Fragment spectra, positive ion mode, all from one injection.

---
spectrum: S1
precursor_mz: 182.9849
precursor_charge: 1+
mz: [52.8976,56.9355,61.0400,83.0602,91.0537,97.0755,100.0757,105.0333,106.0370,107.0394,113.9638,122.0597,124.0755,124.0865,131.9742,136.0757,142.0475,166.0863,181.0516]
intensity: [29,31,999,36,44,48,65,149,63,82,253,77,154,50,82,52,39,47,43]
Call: Reads as inorganic or metal-containing ion. A better scan would help confirm this. (p = 0.78). Retention time: 99 s.

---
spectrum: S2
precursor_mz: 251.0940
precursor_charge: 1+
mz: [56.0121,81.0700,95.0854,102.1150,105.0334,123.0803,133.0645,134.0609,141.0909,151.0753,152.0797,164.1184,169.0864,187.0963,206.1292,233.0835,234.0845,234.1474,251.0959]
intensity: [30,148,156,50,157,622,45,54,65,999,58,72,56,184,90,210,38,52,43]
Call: Tentative formulas, best first: C13H16ClN2O+, score 0.62; C10H19O5S+, score 0.29; C12H16N2O2P+, score 0.09. The first would be C13H15ClN2O as [M+H]+. Under C13H16ClN2O+: fragments: 233.0835 C13H14ClN2+, 133.0645 C9H9O+, 123.0803 C8H11O+, 105.0334 C7H5O+, 95.0854 C7H11+, 81.0700 C6H9+. Neutral losses: H2O to 233.0835. Retention time: 99 s.

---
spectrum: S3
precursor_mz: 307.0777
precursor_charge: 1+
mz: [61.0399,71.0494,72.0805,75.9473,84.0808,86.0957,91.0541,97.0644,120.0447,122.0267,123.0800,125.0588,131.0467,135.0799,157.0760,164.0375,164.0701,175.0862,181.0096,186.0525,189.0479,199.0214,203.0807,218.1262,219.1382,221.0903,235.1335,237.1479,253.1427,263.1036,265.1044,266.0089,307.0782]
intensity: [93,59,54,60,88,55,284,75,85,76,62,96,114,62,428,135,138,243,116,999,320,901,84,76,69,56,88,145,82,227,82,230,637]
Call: Ion formula probably C13H16NaO7+. A better scan would help confirm this. (p = 0.60). Retention time: 99 s.
Candidates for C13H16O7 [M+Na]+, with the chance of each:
P-cresol glucuronide, Cc1ccc(OC2OC(C(=O)O)C(O)C(O)C2O)cc1 27%
6-(benzyloxy)-3,4,5-trihydroxyoxane-2-carboxylic acid, O=C(O)C1OC(OCc2ccccc2)C(O)C(O)C1O 3%
other 70%
Peak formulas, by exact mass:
307.0782: C13H16NaO7+ (precursor)
199.0214: C6H8NaO6+
186.0525: C8H10O5+•
181.0096: C6H6NaO5+
135.0799: C9H11O+
131.0467: C7H8NaO+
125.0588: C7H9O2+
123.0800: C8H11O+
97.0644: C6H9O+
91.0541: C7H7+
71.0494: C4H7O+

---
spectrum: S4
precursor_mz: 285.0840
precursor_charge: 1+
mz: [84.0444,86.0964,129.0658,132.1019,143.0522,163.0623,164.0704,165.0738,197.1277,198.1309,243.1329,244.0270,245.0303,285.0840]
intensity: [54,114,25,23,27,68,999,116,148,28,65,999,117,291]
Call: The ion is C13H14N2NaO4+. Another ion of the same compound would help confirm this. Retention time: 100 s.

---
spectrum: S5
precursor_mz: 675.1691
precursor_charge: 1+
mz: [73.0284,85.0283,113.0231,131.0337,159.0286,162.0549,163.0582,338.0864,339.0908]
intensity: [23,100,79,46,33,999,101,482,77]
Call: Ion formula probably C30H31N2O16+. (p = 0.67). Retention time: 101 s.
Peak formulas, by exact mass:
338.0864: C15H16NO8+
162.0549: C9H8NO2+
131.0337: C5H7O4+
113.0231: C5H5O3+
85.0283: C4H5O2+

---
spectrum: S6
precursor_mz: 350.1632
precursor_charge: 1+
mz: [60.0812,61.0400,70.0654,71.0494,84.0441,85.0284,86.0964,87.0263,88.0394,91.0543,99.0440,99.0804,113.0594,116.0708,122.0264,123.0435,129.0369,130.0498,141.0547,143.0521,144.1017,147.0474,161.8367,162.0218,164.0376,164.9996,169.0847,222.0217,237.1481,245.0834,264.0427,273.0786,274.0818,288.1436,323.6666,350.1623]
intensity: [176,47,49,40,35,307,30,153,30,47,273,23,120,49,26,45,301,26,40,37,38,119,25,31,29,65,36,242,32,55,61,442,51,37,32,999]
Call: Tentative formulas, best first: C15H28NO6S+, score 0.61. The first would be C15H27NO6S as [M+H]+. Under C15H28NO6S+: fragments: 288.1436 C13H22NO6+, 273.0786 C12H17O5S+, 245.0834 C11H17O4S+, 237.1481 C14H21O3+, 164.9996 C8H5O2S+, 164.0376 C5H10NO3S+, 162.0218 C5H8NO3S+, 147.0474 C6H11O2S+, 144.1017 C7H14NO2+, 143.0521 C7H11OS+, 141.0547 C7H9O3+, 130.0498 C5H8NO3+, 129.0369 C6H9OS+, 123.0435 C7H7O2+, 122.0264 C3H8NO2S+, 116.0708 C5H10NO2+, 113.0594 C6H9O2+, 99.0804 C6H11O+, 99.0440 C5H7O2+, 91.0543 C7H7+, 88.0394 C3H6NO2+, 87.0263 C4H7S+, 86.0964 C5H12N+, 85.0284 C4H5O2+, 84.0441 C4H6NO+, 71.0494 C4H7O+, 70.0654 C4H8N+, 60.0812 C3H10N+. Retention time: 104 s.

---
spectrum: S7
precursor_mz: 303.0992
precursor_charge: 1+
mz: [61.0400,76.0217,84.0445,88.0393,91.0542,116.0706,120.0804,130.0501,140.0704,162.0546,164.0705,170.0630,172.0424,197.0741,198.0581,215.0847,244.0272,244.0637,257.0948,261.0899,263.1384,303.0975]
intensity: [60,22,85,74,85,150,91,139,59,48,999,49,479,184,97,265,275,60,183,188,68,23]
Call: Neutral losses: CH2O2 to 257.0948. By mass alone: 140.0704 C7H10NO2+, 130.0501 C5H8NO3+, 120.0804 C8H10N+, 116.0706 C5H10NO2+, 91.0542 C7H7+, 88.0393 C3H6NO2+, 84.0445 C4H6NO+. Retention time: 105 s.

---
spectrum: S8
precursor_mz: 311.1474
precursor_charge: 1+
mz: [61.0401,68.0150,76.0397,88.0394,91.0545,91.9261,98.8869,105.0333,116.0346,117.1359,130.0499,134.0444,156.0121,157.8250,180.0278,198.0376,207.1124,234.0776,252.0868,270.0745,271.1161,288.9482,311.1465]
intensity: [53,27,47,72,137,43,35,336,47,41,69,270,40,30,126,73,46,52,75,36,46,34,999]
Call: By mass alone: 130.0499 C5H8NO3+, 116.0346 C4H6NO3+, 91.0545 C7H7+, 88.0394 C3H6NO2+, 76.0397 C2H6NO2+. Possible markers: 91.0545 (benzyl or tropylium). Retention time: 106 s.

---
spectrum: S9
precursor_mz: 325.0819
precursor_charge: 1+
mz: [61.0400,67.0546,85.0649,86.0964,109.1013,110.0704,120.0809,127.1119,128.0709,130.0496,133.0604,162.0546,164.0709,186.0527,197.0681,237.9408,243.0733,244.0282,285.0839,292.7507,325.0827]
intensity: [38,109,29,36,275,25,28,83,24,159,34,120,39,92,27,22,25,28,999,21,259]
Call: By mass alone: 130.0496 C5H8NO3+, 109.1013 C8H13+, 67.0546 C5H7+. Retention time: 106 s.

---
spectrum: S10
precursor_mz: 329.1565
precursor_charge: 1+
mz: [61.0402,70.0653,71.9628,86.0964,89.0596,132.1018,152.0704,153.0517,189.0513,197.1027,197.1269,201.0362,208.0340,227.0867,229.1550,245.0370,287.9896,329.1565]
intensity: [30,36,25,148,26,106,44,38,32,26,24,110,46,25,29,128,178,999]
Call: Ion formula probably C12H21N6O5+. The call may need more than this one scan. (p = 0.55). Retention time: 107 s.
Peak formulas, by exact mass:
329.1565: C12H21N6O5+ (precursor)
197.1269: C8H15N5O+•
197.1027: C8H13N4O2+
189.0513: C6H9N2O5+
152.0704: C8H10NO2+
132.1018: C6H14NO2+
89.0596: C4H9O2+
86.0964: C5H12N+
70.0653: C4H8N+

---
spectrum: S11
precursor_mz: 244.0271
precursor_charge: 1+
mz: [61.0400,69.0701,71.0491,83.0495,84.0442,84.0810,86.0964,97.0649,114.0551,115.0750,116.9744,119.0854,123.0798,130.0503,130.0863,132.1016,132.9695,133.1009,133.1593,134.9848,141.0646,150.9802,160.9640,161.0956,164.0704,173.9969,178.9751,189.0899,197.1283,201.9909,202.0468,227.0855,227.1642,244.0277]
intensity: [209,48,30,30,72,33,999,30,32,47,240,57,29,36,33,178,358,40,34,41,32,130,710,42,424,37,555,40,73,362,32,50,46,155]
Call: Neutral losses: SO3 to 164.0704. By mass alone: 84.0442 C4H6NO+. Retention time: 111 s.

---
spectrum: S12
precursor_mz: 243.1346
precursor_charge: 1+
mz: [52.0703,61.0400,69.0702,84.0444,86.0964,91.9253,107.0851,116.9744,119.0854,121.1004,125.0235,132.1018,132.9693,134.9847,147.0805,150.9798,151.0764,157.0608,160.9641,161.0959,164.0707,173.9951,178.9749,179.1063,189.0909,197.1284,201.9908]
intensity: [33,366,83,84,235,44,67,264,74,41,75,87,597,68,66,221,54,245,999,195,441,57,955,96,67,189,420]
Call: Neutral losses: CH2O2 to 197.1284. By mass alone: 157.0608 C6H9N2O3+, 132.1018 C6H14NO2+, 125.0235 C6H5O3+, 119.0854 C9H11+, 107.0851 C8H11+, 86.0964 C5H12N+, 84.0444 C4H6NO+, 69.0702 C5H9+. Possible markers: 86.0964 (leucine or isoleucine immonium). Retention time: 112 s.

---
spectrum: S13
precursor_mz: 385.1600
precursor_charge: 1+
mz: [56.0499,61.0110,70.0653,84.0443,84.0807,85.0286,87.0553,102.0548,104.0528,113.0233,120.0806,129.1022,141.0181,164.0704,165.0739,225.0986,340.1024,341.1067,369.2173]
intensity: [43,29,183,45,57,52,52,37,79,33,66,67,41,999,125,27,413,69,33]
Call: Ion formula probably C17H25N2O8+. (p = 0.68). Retention time: 113 s.
Peak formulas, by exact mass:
340.1024: C15H18NO8+ loss of C2H7N
164.0704: C9H10NO2+
141.0181: C6H5O4+
129.1022: C6H13N2O+
120.0806: C8H10N+
87.0553: C3H7N2O+
85.0286: C4H5O2+
84.0807: C5H10N+
84.0443: C4H6NO+
70.0653: C4H8N+
56.0499: C3H6N+

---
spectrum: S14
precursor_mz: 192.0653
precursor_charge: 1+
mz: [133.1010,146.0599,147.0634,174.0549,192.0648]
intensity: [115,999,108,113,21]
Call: [M+H]+ of C10H9NO3; best candidate, uncertain: 5-hydroxyindole-3-acetic acid, O=C(O)Cc1c[nH]c2ccc(O)cc12. Likely class: Indoles and derivatives. (p = 0.56). Retention time: 116 s.
Candidates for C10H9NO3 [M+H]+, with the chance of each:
5-hydroxyindole-3-acetic acid, O=C(O)Cc1c[nH]c2ccc(O)cc12 56%
(2-oxo-2,3-dihydro-1H-indol-3-yl)acetic acid, O=C(O)CC1C(O)=Nc2ccccc21 7%
other 37%
Peak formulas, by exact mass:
192.0648: C10H10NO3+ (precursor)
174.0549: C10H8NO2+ loss of H2O
146.0599: C9H8NO+ loss of CH2O2

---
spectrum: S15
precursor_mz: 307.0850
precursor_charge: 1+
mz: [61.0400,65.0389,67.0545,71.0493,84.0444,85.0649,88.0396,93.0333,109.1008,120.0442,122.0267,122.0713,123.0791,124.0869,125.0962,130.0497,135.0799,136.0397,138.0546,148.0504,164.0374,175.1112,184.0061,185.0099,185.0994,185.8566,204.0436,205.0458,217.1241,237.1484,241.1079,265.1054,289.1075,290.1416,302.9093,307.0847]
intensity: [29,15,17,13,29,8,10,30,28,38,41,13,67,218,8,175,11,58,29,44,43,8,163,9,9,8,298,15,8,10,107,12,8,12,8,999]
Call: [M+H]+ of C13H14N4O3S; best candidate, uncertain: Cc1cc(C)nc(NS(=O)(=O)c2ccc(NC=O)cc2)n1. Likely class: Benzene and substituted derivatives. (p = 0.70). Retention time: 117 s.
Candidates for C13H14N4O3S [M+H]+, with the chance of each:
Cc1cc(C)nc(NS(=O)(=O)c2ccc(NC=O)cc2)n1 70%
other 30%
Peak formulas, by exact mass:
307.0847: C13H15N4O3S+ (precursor)
241.1079: C13H13N4O+ loss of H2O2S
204.0436: C6H10N3O3S+
184.0061: C7H6NO3S+
164.0374: C5H10NO3S+
148.0504: C7H6N3O+
138.0546: C7H8NO2+
136.0397: C7H6NO2+
130.0497: C5H8NO3+
124.0869: C6H10N3+
123.0791: C6H9N3+•
122.0713: C6H8N3+
122.0267: C3H8NO2S+
120.0442: C7H6NO+
93.0333: C6H5O+
84.0444: C4H6NO+
71.0493: C4H7O+
67.0545: C5H7+
65.0389: C5H5+

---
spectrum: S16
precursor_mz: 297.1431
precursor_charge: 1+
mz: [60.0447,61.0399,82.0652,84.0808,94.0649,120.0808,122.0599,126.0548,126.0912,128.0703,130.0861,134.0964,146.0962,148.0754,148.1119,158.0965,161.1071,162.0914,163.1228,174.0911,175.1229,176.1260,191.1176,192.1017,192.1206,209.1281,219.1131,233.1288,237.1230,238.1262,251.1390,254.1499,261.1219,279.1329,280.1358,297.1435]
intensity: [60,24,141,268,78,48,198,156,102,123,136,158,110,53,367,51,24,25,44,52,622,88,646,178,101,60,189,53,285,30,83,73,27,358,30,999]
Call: C14H21N2O5+; most likely C14H20N2O5 as [M+H]+. No structure assigned. (p = 0.76). Retention time: 118 s.
Candidates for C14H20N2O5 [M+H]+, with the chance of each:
CC(=O)NC(CCCCn1c(C=O)ccc1CO)C(=O)O (in silico) 7%
CC(=O)OCc1ccc(C=O)n1CCCCC(N)C(=O)O (in silico) 3%
other 90%
Peak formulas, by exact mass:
297.1435: C14H21N2O5+ (precursor)
279.1329: C14H19N2O4+ loss of H2O
251.1390: C13H19N2O3+ loss of CH2O2
237.1230: C12H17N2O3+ loss of C2H4O2
233.1288: C13H17N2O2+ loss of CH2O2 + H2O
219.1131: C12H15N2O2+ loss of C2H6O3
209.1281: C11H17N2O2+ loss of C3H4O3
192.1017: C11H14NO2+
191.1176: C11H15N2O+
175.1229: C11H15N2+
174.0911: C11H12NO+
163.1228: C10H15N2+
158.0965: C11H12N+
148.1119: C10H14N+
148.0754: C9H10NO+
146.0962: C10H12N+
134.0964: C9H12N+
130.0861: C6H12NO2+
128.0703: C6H10NO2+
126.0912: C7H12NO+
126.0548: C6H8NO2+
122.0599: C7H8NO+
120.0808: C8H10N+
94.0649: C6H8N+
84.0808: C5H10N+
82.0652: C5H8N+
60.0447: C2H6NO+

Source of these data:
Organism or sample type: Rattus norvegicus
Instrument: Q Exactive
Preparation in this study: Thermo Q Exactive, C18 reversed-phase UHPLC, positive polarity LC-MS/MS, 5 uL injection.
Run details: material: urine; method: C18 RP-UHPLC, Q Exactive, positive mode
